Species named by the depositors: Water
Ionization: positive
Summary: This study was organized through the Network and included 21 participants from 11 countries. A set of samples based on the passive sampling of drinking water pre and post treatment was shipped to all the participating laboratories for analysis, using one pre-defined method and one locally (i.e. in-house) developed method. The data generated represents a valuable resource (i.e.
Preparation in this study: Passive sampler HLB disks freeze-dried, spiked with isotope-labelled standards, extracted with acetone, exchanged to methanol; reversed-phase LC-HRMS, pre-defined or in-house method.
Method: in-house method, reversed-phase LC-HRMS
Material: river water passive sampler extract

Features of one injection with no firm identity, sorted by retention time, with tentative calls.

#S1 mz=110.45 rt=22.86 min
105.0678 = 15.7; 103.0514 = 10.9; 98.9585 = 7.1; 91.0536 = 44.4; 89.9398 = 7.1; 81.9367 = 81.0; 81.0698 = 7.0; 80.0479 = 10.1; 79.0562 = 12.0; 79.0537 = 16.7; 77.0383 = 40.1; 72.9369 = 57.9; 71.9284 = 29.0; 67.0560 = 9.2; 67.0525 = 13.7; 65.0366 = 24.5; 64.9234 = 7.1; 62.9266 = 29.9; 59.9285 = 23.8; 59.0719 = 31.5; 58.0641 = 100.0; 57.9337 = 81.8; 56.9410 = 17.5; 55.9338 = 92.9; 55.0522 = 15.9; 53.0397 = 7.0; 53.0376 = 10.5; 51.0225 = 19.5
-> Formula: undetermined. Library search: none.

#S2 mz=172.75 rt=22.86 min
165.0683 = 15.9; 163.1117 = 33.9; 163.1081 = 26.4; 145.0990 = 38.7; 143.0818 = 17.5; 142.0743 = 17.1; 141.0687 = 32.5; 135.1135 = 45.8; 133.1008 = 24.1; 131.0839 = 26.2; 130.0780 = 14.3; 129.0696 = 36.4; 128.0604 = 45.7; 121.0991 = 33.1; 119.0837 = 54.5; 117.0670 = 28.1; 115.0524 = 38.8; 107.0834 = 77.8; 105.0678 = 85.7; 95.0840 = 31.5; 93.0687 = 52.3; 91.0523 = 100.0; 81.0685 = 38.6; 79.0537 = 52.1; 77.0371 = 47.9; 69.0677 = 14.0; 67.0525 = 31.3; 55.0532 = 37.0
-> Formula: undetermined. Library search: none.

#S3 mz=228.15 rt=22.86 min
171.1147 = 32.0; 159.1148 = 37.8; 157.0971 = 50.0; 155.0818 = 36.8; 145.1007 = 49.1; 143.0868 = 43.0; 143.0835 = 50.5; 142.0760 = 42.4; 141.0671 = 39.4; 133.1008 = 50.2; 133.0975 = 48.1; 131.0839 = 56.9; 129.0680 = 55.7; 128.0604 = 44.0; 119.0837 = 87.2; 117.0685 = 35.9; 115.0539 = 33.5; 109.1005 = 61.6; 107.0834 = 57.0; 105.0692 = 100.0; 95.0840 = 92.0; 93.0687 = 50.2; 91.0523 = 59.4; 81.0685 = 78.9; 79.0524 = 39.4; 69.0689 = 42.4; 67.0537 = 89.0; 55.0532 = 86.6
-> Fragments with one fitting formula: 115.0539 C9H7+. Formula: undetermined. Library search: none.

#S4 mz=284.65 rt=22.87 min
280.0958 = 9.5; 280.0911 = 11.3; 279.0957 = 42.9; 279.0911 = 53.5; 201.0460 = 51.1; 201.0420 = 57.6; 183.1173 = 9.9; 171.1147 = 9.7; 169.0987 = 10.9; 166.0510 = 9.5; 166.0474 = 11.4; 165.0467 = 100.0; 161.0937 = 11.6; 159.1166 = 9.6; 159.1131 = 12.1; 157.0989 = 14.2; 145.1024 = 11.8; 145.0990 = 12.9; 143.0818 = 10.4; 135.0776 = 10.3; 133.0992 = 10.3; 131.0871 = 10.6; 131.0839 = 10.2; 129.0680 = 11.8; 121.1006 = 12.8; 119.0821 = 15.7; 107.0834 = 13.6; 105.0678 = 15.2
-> Formula: undetermined. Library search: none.

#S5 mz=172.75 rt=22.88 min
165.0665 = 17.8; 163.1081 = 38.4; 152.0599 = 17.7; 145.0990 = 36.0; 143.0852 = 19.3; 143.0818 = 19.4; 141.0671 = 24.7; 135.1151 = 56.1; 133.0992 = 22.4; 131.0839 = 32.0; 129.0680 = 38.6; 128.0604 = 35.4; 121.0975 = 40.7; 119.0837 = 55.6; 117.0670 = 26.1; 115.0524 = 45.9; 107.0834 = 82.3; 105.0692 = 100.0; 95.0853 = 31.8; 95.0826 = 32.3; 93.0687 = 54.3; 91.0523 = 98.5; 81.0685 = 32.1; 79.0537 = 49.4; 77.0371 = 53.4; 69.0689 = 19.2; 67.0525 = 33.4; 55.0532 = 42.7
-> Formula: undetermined. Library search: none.

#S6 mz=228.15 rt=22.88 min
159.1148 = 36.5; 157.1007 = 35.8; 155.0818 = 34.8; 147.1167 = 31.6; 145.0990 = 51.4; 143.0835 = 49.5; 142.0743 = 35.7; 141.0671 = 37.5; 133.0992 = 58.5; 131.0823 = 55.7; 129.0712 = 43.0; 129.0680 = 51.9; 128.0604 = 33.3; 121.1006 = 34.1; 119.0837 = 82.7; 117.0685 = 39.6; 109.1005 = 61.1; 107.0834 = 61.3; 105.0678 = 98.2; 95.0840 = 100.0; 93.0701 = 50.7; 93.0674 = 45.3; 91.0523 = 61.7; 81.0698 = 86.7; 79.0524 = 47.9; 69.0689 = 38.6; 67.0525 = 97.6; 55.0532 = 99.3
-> Fragments with one fitting formula: 147.1167 C11H15+, 93.0701 C7H9+, 81.0698 C6H9+. Formula: undetermined. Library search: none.

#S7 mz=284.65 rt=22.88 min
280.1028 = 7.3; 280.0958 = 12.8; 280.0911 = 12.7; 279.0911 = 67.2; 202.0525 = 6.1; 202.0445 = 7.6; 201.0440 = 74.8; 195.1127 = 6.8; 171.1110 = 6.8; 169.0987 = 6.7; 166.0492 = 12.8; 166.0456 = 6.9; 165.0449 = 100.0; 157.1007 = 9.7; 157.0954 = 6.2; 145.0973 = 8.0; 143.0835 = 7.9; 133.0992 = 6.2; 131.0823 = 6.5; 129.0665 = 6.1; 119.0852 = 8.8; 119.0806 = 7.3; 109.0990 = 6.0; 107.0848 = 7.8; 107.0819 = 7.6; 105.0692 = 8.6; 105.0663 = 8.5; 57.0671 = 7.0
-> Formula: undetermined. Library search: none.

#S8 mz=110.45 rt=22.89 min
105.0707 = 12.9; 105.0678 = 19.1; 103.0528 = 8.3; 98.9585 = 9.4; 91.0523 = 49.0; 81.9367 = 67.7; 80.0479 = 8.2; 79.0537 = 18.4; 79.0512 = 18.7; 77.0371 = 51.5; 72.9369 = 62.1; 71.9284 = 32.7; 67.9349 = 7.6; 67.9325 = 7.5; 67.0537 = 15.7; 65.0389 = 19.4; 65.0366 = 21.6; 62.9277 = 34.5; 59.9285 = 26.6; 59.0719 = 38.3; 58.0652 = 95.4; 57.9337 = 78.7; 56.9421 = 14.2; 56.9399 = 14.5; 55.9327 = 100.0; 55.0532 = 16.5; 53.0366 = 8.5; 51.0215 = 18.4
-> Formula: undetermined. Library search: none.

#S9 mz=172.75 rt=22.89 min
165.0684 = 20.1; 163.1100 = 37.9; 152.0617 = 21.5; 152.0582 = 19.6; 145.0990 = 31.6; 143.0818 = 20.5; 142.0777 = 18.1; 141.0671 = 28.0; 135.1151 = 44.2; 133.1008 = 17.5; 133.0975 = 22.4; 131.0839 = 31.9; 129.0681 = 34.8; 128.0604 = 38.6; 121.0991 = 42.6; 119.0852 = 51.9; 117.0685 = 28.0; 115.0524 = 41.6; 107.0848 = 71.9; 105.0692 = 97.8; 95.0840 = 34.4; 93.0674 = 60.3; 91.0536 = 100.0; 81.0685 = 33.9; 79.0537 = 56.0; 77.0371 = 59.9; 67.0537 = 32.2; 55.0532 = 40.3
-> Formula: undetermined. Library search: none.

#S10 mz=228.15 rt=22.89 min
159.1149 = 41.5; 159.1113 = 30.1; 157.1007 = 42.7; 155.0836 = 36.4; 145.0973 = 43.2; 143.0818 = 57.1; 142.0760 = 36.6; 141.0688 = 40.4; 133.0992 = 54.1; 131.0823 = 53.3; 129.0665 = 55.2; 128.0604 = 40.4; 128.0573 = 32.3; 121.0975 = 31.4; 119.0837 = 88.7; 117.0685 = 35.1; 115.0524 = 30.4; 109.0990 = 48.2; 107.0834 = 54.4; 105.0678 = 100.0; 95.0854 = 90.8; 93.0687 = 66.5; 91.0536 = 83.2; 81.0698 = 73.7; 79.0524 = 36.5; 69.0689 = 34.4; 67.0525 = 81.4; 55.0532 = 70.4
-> Fragments with one fitting formula: 121.0975 C4H13N2O2+, 95.0854 C7H11+, 81.0698 C6H9+. Formula: undetermined. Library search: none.

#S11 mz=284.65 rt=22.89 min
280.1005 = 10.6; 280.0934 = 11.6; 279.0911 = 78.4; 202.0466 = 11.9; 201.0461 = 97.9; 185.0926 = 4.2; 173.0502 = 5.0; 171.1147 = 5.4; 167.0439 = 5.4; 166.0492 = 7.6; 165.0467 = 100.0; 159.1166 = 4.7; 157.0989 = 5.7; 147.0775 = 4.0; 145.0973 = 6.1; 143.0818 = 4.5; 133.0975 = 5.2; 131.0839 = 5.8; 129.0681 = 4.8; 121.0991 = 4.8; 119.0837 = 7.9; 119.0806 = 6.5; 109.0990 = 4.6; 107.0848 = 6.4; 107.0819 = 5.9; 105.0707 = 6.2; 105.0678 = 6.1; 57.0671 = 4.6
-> Formula: undetermined. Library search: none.

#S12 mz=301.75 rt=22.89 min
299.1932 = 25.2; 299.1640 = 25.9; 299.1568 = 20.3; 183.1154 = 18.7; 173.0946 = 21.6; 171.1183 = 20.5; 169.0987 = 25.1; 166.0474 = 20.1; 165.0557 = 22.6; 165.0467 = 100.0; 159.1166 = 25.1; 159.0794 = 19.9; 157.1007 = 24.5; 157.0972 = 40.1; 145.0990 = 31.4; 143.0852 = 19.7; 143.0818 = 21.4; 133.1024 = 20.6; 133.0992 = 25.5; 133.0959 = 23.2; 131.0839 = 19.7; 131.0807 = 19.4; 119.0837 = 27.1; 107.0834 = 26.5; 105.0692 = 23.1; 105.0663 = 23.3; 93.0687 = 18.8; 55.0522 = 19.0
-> Formula: undetermined. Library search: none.

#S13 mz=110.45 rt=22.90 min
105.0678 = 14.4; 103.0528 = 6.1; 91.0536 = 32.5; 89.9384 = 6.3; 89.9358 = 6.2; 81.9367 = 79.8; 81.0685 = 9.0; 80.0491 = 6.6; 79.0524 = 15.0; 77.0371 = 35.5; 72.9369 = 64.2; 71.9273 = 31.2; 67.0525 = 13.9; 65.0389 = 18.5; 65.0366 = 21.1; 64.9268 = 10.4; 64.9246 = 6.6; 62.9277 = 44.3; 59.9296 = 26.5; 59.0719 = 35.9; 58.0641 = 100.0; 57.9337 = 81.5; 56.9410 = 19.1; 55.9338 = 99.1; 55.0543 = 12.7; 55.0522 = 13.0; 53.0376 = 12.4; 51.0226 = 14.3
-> Formula: undetermined. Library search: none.

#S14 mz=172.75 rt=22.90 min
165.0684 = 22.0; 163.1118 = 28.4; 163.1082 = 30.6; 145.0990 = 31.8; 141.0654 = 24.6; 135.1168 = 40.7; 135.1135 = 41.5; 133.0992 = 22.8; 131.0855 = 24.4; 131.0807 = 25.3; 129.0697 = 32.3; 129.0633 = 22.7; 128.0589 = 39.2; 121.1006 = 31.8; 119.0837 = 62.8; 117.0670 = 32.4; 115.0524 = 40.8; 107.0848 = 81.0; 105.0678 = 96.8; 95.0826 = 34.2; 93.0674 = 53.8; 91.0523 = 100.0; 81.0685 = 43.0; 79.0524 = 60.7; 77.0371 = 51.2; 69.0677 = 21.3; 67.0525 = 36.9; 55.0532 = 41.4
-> Formula: undetermined. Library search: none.

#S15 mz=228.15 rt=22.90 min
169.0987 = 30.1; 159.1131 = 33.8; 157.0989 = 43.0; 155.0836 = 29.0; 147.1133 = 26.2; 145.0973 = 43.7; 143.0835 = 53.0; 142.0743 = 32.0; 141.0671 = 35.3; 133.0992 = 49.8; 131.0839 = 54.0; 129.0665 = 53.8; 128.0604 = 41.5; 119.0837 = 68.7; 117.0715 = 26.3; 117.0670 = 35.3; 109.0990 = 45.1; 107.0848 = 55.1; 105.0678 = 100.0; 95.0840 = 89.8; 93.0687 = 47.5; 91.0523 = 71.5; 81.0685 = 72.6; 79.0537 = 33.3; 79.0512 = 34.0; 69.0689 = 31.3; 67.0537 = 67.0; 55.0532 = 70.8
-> Formula: undetermined. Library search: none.

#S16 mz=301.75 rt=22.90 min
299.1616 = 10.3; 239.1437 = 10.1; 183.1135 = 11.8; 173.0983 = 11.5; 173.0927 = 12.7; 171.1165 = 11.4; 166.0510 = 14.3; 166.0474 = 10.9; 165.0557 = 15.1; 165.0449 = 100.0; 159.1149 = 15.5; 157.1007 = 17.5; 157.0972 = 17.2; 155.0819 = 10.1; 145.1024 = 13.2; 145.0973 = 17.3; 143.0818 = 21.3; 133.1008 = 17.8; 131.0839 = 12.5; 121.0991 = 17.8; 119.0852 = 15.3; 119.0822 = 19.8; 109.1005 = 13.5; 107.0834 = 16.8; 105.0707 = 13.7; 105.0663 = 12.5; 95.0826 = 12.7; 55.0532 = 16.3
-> Formula: undetermined. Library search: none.

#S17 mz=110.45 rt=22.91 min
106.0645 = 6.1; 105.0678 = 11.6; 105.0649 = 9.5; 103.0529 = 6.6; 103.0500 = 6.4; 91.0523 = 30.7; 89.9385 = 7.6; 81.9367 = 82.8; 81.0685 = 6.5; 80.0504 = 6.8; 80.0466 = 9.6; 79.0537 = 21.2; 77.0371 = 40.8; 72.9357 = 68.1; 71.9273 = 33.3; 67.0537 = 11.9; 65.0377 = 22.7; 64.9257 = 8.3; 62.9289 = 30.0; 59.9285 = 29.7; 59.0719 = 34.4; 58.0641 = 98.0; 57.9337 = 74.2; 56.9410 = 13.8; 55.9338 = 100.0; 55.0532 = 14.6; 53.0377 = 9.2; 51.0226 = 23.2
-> Formula: undetermined. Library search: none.

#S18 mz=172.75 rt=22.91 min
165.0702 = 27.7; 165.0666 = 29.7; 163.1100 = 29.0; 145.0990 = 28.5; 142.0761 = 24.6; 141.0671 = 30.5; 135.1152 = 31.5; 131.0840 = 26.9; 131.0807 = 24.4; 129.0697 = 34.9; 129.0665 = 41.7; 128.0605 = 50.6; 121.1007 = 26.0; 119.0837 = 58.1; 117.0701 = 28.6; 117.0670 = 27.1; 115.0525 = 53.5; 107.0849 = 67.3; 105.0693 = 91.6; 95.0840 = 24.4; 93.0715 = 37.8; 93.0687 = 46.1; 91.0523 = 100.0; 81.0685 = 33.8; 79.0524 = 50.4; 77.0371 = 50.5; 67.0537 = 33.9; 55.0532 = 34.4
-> Formula: undetermined. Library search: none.

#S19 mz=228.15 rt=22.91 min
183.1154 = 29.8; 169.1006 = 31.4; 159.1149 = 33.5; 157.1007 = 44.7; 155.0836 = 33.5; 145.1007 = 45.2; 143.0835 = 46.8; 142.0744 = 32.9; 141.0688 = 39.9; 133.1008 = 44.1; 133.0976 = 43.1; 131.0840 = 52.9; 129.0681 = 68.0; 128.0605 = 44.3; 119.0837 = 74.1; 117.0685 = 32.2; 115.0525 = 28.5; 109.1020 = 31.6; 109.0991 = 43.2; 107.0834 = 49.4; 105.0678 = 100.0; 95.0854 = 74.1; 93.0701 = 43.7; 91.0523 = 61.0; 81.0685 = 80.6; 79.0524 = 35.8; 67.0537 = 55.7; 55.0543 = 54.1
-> Fragments with one fitting formula: 95.0854 C7H11+, 93.0701 C7H9+, 55.0543 C4H7+. Formula: undetermined. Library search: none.
